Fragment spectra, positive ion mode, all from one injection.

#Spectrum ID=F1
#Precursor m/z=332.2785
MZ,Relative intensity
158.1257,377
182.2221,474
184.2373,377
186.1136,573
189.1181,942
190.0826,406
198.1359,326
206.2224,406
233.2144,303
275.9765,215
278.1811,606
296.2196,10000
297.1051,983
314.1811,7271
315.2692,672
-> Ion formula probably C18H38NO4+. This ion alone may not settle the call. Some main peaks are unassigned, so the spectrum may be mixed. RT = 6.8 min

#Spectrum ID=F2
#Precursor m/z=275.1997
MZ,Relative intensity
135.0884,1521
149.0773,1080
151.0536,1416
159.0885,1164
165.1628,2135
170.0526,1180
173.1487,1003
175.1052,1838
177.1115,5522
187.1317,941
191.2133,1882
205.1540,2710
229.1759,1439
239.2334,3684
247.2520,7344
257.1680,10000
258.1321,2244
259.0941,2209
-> Ion formula probably C18H27O2+. A better scan would help confirm this. Some main peaks are unassigned, so the spectrum may be mixed. RT = 7.1 min

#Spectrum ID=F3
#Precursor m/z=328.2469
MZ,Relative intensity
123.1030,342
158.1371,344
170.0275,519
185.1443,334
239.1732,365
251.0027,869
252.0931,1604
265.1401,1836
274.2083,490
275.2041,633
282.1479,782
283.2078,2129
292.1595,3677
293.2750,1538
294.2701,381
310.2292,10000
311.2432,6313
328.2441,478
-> Ion formula C18H34NO4+; adduct and structure open. A better scan would help confirm this. Some main peaks are unassigned, so the spectrum may be mixed. RT = 7.0 min

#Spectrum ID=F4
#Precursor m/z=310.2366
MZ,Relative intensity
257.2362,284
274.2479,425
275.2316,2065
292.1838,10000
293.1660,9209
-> Ion formula probably C18H32NO3+. This ion alone may not settle the call. Some main peaks are unassigned, so the spectrum may be mixed. RT = 6.8 min

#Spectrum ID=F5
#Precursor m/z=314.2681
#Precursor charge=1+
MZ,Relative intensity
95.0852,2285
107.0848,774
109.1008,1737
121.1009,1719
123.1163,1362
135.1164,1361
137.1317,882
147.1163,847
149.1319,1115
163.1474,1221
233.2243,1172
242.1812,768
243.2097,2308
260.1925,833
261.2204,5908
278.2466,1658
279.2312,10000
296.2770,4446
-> Losses from the precursor: H2O + NH3 to 279.2312. Fragments: 279.2312 C18H31O2+, 261.2204 C18H29O+, 243.2097 C18H27+, 121.1009 C9H13+, 109.1008 C8H13+, 95.0852 C7H11+. Tentatively the lipid FA 18:2;O (C18H32O3, [M+NH4]+). (p = 0.60). RT = 6.8 min

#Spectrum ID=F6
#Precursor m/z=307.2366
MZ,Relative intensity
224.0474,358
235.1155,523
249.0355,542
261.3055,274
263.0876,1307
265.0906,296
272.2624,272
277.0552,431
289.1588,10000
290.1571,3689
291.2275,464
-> Ion formula C18H31N2O2+; adduct and structure open. A better scan would help confirm this. Some main peaks are unassigned, so the spectrum may be mixed. RT = 6.7 min

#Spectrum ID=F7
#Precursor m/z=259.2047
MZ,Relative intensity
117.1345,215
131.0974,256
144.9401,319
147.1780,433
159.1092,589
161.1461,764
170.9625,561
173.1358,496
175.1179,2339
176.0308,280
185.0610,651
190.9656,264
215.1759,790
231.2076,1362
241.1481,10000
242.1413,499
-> Ion formula probably C18H27O+. This ion alone may not settle the call. Some main peaks are unassigned, so the spectrum may be mixed. RT = 6.9 min

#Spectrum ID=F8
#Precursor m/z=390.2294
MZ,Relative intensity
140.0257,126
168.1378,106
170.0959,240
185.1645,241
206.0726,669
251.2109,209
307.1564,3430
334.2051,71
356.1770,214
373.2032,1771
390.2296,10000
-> Losses from the precursor: NH3 to 373.2032. Low-mass fragments fit 170.0959 C12H12N+. Candidate ion formulas, none certain: C22H33ClN3O+, score 0.34. RT = 6.8 min

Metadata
Species: Mus musculus
Acquired on: LTQ Orbitrap Velos
Run details: method: LC-MS/MS lipidomics, positive mode, C18 150 mm; extract: MPLEx chloroform/methanol, lipid phase; time: 6 days; strain: C57BL/6J; material: brain cortex; treatment: mock (PBS)
Project: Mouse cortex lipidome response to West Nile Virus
Tags: omics, lipidomics, WNV
Repository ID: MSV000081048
